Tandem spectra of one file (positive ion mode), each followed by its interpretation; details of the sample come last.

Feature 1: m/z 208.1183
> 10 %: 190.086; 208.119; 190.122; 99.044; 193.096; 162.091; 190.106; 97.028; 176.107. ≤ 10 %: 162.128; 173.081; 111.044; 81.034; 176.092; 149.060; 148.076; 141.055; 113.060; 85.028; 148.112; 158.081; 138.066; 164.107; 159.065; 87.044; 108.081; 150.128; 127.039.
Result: Tentative composition C8H18NO5+. This spectrum alone may not be enough to confirm it. Observed at 0.6 min.

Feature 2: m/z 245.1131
> 10 %: 100.112 [C6H14N+]; 203.103 [C8H15N2O4+]; 209.165; 227.176; 100.076 [C5H10NO+]. ≤ 10 %: 144.066 [C6H10NO3+]; 185.092 [C8H13N2O3+]; 117.139; 114.092 [C6H12NO+]; 83.086 [C6H11+]; 210.149; 228.159.
Result: Tentative composition C10H17N2O5+. Estimated probability 0.56. Observed at 1.5 min.

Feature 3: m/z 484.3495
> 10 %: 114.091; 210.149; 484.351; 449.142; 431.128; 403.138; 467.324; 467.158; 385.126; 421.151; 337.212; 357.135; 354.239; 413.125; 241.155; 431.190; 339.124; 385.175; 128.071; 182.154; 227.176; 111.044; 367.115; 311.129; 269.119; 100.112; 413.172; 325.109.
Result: Ion formula C24H46N5O5+; adduct and structure open. This scan alone may not settle the call. Observed at 4.0 min.

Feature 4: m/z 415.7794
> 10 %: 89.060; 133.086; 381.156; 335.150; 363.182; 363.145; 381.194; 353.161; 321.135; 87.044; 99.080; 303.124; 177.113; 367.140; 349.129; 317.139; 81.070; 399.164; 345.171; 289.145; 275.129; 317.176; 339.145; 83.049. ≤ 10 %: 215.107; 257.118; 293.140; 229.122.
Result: Small ions: 133.086 C6H13O3+, 99.080 C6H11O+, 89.060 C4H9O2+, 87.044 C4H7O2+, 83.049 C5H7O+, 81.070 C6H9+. Commonly read as 133.086 (polyethylene glycol unit), 89.060 (polyethylene glycol unit), though other structures fit. No formula scored well. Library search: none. Observed at 6.1 min.

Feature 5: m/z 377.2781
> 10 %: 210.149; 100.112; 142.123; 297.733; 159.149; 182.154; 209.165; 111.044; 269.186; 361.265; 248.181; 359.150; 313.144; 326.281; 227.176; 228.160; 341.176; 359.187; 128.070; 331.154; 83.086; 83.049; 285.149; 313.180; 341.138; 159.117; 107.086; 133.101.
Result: Small ions: 159.149 C8H19N2O+, 159.117 C12H15+, 142.123 C8H16NO+, 133.101 C10H13+, 128.070 C6H10NO2+, 111.044 C6H7O2+, 107.086 C8H11+, 100.112 C6H14N+, 83.086 C6H11+, 83.049 C5H7O+. No formula scored well. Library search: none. Observed at 6.2 min.

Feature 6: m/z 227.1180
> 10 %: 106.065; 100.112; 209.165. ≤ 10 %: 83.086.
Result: Tentative composition C14H15N2O+. Observed at 8.4 min.

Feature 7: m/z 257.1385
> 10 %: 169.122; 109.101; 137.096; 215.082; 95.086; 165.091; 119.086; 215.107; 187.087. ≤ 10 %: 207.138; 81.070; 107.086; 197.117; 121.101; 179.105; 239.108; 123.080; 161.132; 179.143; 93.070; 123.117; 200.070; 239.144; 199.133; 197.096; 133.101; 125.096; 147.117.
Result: Losses from the precursor: C6H10O5 to 95.086. Formula candidates: C13H21O5+ (79% of fragment height). The first would be C13H20O5 as [M+H]+. Under C13H21O5+: peaks explained: 199.133 C11H19O3+, 197.117 C11H17O3+, 179.143 C12H19O+, 169.122 C10H17O2+, 165.091 C10H13O2+, 161.132 C12H17+, 147.117 C11H15+, 137.096 C9H13O+, 133.101 C10H13+, 125.096 C8H13O+, 123.117 C9H15+, 123.080 C8H11O+, 121.101 C9H13+, 119.086 C9H11+, 109.101 C8H13+, 107.086 C8H11+, 95.086 C7H11+, 93.070 C7H9+, 81.070 C6H9+. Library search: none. Observed at 9.0 min.

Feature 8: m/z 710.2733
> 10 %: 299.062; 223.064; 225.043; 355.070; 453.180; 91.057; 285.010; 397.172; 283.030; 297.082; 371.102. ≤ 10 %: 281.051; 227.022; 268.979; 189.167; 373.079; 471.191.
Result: Reads as siloxane background ion. Estimated probability 0.95. Observed at 12.6 min.

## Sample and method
Source given for the study: environmental samples
MS platform: Q Exactive
Preparation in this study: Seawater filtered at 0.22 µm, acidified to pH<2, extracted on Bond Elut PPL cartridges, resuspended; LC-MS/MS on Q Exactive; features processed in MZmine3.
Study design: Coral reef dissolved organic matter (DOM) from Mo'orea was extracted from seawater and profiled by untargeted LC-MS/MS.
Setting: coral reef, Mo'orea
Method: Q Exactive LC-MS/MS, PPL extract
Material: seawater DOM (PPL extract)
Data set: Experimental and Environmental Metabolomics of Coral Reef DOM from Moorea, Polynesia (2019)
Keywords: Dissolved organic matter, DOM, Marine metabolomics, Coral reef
